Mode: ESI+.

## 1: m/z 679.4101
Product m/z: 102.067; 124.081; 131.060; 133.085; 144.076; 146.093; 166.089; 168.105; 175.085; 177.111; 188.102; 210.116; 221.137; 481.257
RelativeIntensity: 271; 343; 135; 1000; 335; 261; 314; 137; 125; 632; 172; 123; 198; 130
label: -; -; -; C6H13O3+; -; -; -; -; -; C8H17O4+; -; -; C10H21O5+; -
Assignment: Tentatively HO-PEG15-OH, OCCOCCOCCOCCOCCOCCOCCOCCOCCOCCOCCOCCOCCOCCOCCO (C30H62O16, [M+H]+). This scan alone may not settle the call. Observed at 381 s.
Chance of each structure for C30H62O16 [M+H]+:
HO-PEG15-OH, OCCOCCOCCOCCOCCOCCOCCOCCOCCOCCOCCOCCOCCOCCOCCO, p=0.55
other, p=0.45

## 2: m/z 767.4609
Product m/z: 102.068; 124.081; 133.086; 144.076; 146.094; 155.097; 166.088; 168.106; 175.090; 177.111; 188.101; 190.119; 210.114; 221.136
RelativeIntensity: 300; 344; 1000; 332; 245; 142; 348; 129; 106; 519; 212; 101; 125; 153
label: -; -; C6H13O3+; -; -; -; -; -; -; C8H17O4+; -; -; -; C10H21O5+
Assignment: Tentatively HO-PEG17-OH, OCCOCCOCCOCCOCCOCCOCCOCCOCCOCCOCCOCCOCCOCCOCCOCCOCCO (C34H70O18, [M+H]+). Observed at 382 s.
Chance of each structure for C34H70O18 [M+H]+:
HO-PEG17-OH, OCCOCCOCCOCCOCCOCCOCCOCCOCCOCCOCCOCCOCCOCCOCCOCCOCCO, p=0.58
other, p=0.42

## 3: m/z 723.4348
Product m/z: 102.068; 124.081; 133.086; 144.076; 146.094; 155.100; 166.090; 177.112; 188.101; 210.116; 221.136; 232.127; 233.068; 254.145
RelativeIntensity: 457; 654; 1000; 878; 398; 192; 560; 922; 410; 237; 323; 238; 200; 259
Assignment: Likely HO-PEG16-OH, OCCOCCOCCOCCOCCOCCOCCOCCOCCOCCOCCOCCOCCOCCOCCOCCO or a close isomer (C32H66O17, [M+H]+). Some main peaks are unassigned, so the spectrum may be mixed. Observed at 384 s.

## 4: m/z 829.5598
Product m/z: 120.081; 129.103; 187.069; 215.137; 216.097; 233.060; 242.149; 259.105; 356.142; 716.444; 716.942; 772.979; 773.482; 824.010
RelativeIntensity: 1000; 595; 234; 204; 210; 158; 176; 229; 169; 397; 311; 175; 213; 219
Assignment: Low-mass fragments fit 129.103 C6H13N2O+, 120.081 C8H10N+. Possible markers: 120.081 (phenylalanine immonium). Observed at 404 s.

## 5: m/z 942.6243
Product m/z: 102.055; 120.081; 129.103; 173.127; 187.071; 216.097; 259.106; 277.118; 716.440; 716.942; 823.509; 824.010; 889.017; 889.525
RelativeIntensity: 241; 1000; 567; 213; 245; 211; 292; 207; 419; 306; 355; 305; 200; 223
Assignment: Low-mass fragments fit 120.081 C8H10N+, 102.055 C4H8NO2+. Possible markers: 120.081 (phenylalanine immonium). Observed at 404 s.

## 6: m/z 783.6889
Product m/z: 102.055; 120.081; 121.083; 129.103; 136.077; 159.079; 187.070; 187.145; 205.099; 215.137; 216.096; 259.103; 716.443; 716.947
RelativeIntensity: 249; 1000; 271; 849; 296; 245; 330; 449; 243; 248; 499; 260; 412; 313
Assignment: Low-mass fragments fit 129.103 C6H13N2O+, 120.081 C8H10N+, 102.055 C4H8NO2+. Possible markers: 120.081 (phenylalanine immonium). Observed at 405 s.

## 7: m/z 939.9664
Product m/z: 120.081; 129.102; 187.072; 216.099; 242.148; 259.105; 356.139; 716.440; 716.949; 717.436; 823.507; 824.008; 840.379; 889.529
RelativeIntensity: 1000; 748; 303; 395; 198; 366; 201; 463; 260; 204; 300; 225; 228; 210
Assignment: Low-mass fragments fit 120.081 C8H10N+. Possible markers: 120.081 (phenylalanine immonium). Observed at 408 s.

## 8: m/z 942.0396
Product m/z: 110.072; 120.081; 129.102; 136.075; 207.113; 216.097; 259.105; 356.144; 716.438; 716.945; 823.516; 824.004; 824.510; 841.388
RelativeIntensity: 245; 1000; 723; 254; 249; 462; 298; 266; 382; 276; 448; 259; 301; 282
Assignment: Low-mass fragments fit 120.081 C8H10N+. Possible markers: 120.081 (phenylalanine immonium). Observed at 413 s.

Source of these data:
Species: Homo sapiens
MS platform: maXis
Preparation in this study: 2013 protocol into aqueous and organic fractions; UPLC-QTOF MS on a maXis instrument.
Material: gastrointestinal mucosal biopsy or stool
Method: aqueous extract, maXis
Title: Human dataset
